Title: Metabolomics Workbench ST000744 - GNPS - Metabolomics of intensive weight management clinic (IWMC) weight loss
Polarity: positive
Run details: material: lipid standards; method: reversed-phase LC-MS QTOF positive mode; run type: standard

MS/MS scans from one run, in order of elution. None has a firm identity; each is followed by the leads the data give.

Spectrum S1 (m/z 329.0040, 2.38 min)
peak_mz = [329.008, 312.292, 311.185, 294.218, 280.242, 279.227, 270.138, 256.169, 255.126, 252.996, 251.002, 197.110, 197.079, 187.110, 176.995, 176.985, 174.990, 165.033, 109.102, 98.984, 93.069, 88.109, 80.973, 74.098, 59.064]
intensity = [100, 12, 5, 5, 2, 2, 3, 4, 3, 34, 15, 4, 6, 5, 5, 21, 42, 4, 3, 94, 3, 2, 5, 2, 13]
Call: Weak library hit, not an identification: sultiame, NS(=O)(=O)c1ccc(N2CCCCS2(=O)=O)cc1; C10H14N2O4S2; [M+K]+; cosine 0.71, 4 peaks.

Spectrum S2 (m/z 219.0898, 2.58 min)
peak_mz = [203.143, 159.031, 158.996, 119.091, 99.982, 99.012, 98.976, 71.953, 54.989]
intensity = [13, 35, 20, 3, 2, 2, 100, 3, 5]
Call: Reads as metal adduct ion. Estimated probability 0.71.

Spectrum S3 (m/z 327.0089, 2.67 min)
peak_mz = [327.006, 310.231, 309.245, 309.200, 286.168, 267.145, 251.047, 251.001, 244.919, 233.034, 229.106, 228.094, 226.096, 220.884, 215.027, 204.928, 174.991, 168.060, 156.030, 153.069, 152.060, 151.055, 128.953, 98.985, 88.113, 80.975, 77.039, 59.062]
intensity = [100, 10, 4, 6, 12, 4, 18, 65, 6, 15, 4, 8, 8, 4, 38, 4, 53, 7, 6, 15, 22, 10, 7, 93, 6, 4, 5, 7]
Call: C9H19Cl3O4P+; most likely C9H18Cl3O4P as [M+H]+. No structure assigned.

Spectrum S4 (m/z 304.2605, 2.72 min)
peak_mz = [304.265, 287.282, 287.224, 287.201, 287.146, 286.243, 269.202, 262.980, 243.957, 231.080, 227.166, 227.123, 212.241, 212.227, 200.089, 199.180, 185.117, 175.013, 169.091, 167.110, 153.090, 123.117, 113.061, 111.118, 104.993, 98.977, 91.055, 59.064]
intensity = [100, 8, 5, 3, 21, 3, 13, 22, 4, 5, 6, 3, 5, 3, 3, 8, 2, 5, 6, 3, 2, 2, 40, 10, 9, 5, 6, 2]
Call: By mass alone: 123.117 C9H15+, 91.055 C7H7+.

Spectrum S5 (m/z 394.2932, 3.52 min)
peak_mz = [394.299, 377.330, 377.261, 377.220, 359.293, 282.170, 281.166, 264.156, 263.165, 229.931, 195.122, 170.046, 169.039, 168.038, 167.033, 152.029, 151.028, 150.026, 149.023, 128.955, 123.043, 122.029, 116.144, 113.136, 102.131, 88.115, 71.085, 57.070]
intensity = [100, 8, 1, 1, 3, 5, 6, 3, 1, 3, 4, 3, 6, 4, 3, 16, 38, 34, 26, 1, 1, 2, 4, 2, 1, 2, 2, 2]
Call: By mass alone: 116.144 C7H18N+, 71.085 C5H11+.

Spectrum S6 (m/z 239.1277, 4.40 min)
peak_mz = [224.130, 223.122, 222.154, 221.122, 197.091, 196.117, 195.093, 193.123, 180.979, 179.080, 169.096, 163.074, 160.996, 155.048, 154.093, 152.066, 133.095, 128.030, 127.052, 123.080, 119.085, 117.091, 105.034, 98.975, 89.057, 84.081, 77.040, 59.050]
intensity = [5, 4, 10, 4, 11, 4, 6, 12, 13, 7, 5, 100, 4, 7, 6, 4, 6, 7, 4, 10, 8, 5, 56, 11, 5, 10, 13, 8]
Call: Neutral losses: CH2O2 to 193.123. By mass alone: 84.081 C5H10N+, 59.050 C3H7O+.

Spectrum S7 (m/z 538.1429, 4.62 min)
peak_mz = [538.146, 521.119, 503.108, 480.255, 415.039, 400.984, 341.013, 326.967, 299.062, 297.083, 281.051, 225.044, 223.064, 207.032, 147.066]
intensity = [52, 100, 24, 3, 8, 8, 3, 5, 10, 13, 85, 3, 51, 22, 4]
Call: Reads as siloxane background ion. Estimated probability 0.95.

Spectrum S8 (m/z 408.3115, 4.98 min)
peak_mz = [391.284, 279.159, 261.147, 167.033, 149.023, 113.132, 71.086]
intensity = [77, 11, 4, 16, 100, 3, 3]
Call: Neutral losses: NH3 to 391.284. Peaks explained: 391.284 C24H39O4+, 279.159 C16H23O4+, 167.033 C8H7O4+, 149.023 C8H5O3+. C24H42NO4+; most likely C24H38O4 as [M+NH4]+. No structure assigned. Class: Benzene and substituted derivatives. Estimated probability 0.87.
Candidates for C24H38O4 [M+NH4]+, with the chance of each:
Bis(2-ethylhexyl) terephthalate, CCCCC(CC)COC(=O)c1ccc(C(=O)OCC(CC)CCCC)cc1: 30%
bis(2-ethylhexyl) benzene-1,3-dicarboxylate, CCCCC(CC)COC(=O)c1cccc(C(=O)OCC(CC)CCCC)c1: 9%
dioctyl benzene-1,4-dicarboxylate, CCCCCCCCOC(=O)c1ccc(C(=O)OCCCCCCCC)cc1: 6%
bis(6-methylheptyl) benzene-1,3-dicarboxylate, CC(C)CCCCCOC(=O)c1cccc(C(=O)OCCCCCC(C)C)c1: 4%
dioctyl benzene-1,3-dicarboxylate, CCCCCCCCOC(=O)c1cccc(C(=O)OCCCCCCCC)c1: 4%
other: 47%

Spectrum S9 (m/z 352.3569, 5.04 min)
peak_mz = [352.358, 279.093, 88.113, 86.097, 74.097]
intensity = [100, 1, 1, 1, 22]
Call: Fragment formulas: 86.097 C5H12N+, 74.097 C4H12N+. Tentative composition C23H46NO+. Estimated probability 0.88.

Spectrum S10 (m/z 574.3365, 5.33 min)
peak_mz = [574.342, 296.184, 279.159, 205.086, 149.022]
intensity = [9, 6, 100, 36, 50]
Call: Tentative composition C32H48NO8+. Another ion of the same compound would help confirm this. Estimated probability 0.67.

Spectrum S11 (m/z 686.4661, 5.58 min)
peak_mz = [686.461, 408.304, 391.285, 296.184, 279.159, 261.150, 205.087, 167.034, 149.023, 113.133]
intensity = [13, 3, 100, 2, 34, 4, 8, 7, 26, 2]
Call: Formula candidates: C40H64NO8+, score 0.25.

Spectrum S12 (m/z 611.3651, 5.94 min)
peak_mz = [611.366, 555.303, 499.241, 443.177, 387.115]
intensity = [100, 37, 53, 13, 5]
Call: Neutral losses: C4H8 to 555.303. Tentative composition C40H52O3P+. Class: Benzene and substituted derivatives. Estimated probability 0.66.
Candidates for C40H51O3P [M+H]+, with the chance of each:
CC(C)(C)c1ccc(OP(Oc2ccc(-c3ccccc3)cc2)Oc2ccc(C(C)(C)C)cc2C(C)(C)C)c(C(C)(C)C)c1 (in silico): 10%
other: 90%

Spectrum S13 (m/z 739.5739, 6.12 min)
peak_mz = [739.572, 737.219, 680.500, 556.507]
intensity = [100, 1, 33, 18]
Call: Neutral losses: C3H9N to 680.500. C40H81N2NaO6P+; most likely C40H81N2O6P as [M+Na]+. No structure assigned. Class: Sphingolipids. Estimated probability 0.89.

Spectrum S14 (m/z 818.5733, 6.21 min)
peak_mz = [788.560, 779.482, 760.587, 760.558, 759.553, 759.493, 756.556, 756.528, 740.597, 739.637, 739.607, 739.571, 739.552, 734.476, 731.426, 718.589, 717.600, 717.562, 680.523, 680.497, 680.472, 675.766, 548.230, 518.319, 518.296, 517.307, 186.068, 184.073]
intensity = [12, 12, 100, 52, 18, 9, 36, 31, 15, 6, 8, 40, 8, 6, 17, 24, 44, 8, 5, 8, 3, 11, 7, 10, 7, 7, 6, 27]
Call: Neutral losses: CH2O to 788.560. Fragments: 756.528 C45H75NO6P+, 718.589 C44H81NO4P+, 184.073 C5H15NO4P+. Tentative composition C47H81NO8P+.

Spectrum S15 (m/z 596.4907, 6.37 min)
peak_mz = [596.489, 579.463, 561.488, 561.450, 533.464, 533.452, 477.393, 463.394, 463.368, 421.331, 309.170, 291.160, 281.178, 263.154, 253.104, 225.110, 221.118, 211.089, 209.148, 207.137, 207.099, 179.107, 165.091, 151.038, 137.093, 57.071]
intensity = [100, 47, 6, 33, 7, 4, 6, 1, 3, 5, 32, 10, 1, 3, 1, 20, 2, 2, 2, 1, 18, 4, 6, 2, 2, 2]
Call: Neutral losses: NH3 to 579.463, H2O + NH3 to 561.450. Peaks explained: 579.463 C35H63O6+, 561.450 C35H61O5+. Tentative composition C35H66NO6+. Estimated probability 0.66.
